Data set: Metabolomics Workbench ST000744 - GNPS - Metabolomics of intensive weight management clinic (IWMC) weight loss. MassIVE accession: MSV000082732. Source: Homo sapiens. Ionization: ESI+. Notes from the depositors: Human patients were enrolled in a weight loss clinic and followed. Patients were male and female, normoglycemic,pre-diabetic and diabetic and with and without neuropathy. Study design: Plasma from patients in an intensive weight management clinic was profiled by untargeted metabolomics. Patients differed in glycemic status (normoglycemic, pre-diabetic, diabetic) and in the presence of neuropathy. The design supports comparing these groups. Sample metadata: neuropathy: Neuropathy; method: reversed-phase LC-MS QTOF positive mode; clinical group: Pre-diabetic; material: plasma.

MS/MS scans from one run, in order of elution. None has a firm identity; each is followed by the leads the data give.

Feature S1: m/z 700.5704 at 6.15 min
tall (> 25 %): 264.2693 [C18H34N+], 520.5110 [C34H66NO2+ (C6H12O6 lost)], 682.5637 [C40H76NO7+ (H2O lost)], 700.5781 [C40H78NO8+ (precursor)]
medium (5–25 %): 502.5000 [C34H64NO+ (C6H14O7 lost)], 538.5199 [C34H68NO3+ (C6H10O5 lost)]
short (≤ 5 %): 252.2662, 256.2616, 282.2797 [C18H36NO+], 490.5012, 504.5184, 683.4921
Call: Tentative composition C40H78NO8+. A better scan would help confirm this. (p = 0.60)

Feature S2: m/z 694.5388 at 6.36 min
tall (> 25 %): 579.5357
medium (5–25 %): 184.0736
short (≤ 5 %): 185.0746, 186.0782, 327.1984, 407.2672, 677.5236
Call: Tentative composition C37H77NO8P+. A better scan would help confirm this.

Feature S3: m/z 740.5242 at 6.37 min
tall (> 25 %): 599.5057 [C39H67O4+ (C2H8NO4P lost)], 740.5246 [C41H75NO8P+ (precursor)]
medium (5–25 %): 313.2753
short (≤ 5 %): 330.2818
Call: Tentatively the lipid PE 36:4 (C41H74NO8P, [M+H]+). (p = 0.52)

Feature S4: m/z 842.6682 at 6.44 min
tall (> 25 %): 784.5884 [C44H83NO8P+ (C4H10 lost)]
medium (5–25 %): 184.0728 [C5H15NO4P+]
Call: Ion C48H93NO8P+, likely [M+H]+ of C48H92NO8P; structure open. (p = 0.88)

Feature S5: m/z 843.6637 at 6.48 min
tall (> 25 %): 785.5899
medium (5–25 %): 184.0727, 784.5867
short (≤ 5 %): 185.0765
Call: Tentatively the lipid PC 40:2 (C48H92NO8P, [M+H]+). What was isolated is the M+1 isotope of that ion. (p = 0.51)

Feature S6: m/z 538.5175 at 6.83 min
tall (> 25 %): 264.2691 [C18H34N+], 520.5114 [C34H66NO2+ (H2O lost)]
medium (5–25 %): 236.2388, 282.2804 [C18H36NO+], 283.0509, 502.4982 [C34H64NO+ (2 H2O lost)], 505.0995, 538.5188 [C34H68NO3+ (precursor)]
short (≤ 5 %): 147.0654, 252.2717, 254.2494, 256.2549, 281.0523, 282.0554, 326.9666, 328.9663, 417.0392, 490.4879, 490.5101, 521.1384
Call: Tentatively the lipid Cer 34:1;O2 (C34H67NO3, [M+H]+). (p = 0.61)

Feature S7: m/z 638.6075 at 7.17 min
tall (> 25 %): 638.6094 [C40H80NO4+ (precursor)]
medium (5–25 %): 283.2628 [C18H35O2+], 311.2945 [C20H39O2+], 621.3145
short (≤ 5 %): 509.1844, 565.2574, 636.5730
Call: Tentative composition C40H80NO4+. (p = 0.62)

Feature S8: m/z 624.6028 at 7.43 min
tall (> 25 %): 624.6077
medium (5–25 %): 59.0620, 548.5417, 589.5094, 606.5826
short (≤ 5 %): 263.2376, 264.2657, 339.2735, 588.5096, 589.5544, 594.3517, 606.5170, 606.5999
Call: Likely inorganic or metal-containing ion. (p = 0.80)

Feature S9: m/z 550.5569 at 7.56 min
tall (> 25 %): 266.2827 [C18H36N+], 532.5470 [C36H70NO+ (H2O lost)], 550.5560 [C36H72NO2+ (precursor)]
medium (5–25 %): 284.3015
short (≤ 5 %): 69.0792, 284.2724, 284.2894, 298.3484, 495.2523
Call: Ion C36H72NO2+, likely [M+H]+ of C36H71NO2; structure open. (p = 0.76).
Possible structures for C36H71NO2 [M+H]+ (probability): N-[(E,2S,3R)-3-hydroxyoctadec-4-en-2-yl]octadecanamide, CCCCCCCCCCCCCC=CC(O)C(C)NC(=O)CCCCCCCCCCCCCCCCC 6% | none of these 94%

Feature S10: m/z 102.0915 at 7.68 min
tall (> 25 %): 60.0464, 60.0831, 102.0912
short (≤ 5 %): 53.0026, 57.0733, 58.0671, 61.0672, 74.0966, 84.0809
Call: Tentative composition C5H12NO+.

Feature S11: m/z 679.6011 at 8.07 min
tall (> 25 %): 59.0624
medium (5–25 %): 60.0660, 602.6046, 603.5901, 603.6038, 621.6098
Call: Tentative composition C41H79N2O5+. This ion alone may not settle the call.

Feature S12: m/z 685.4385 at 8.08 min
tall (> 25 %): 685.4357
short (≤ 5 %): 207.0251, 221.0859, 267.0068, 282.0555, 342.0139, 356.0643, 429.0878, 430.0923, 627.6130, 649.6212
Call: Likely siloxane background ion. (p = 0.95)

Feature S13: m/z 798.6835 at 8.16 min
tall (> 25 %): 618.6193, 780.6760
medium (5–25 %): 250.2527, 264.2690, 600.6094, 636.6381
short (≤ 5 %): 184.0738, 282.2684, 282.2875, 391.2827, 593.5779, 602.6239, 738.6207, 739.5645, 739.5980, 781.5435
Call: Ion formula C47H92NO8+; adduct and structure open.

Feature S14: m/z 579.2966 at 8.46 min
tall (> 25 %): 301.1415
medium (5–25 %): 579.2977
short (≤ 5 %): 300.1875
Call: Tentative composition C32H44NaO8+. (p = 0.82)

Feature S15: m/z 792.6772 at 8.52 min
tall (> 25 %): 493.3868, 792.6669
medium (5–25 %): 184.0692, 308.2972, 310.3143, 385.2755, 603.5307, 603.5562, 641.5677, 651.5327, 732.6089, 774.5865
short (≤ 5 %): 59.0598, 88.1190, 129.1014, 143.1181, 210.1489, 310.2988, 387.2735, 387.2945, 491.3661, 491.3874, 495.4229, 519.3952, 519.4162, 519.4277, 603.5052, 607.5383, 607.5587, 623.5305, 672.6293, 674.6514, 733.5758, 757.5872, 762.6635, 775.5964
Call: Neutral losses: CH2O to 762.6635. By mass alone: 143.1181 C7H15N2O+.

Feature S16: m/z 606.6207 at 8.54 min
tall (> 25 %): 588.6109, 606.6208 [C40H80NO2+ (precursor)]
medium (5–25 %): 266.2848 [C18H36N+], 340.3570 [C22H46NO+]
short (≤ 5 %): 284.2947 [C18H38NO+]
Call: Ion formula C40H80NO2+; adduct and structure open. Likely class: Sphingolipids. (p = 1.00).
Possible structures for C40H79NO2 [M+H]+ (probability): N-[(E,2S,3R)-3-hydroxyoctadec-4-en-2-yl]docosanamide, CCCCCCCCCCCCCC=CC(O)C(C)NC(=O)CCCCCCCCCCCCCCCCCCCCC 43% | CCCCCCCCCCCCCC=CC(O)CCNC(=O)CCCCCCCCCCCCCCCCCCCCC (in silico) 3% | CCCCCCCCCCCCCC=CCC(CO)NC(=O)CCCCCCCCCCCCCCCCCCCCC (in silico) 3% | none of these 51%
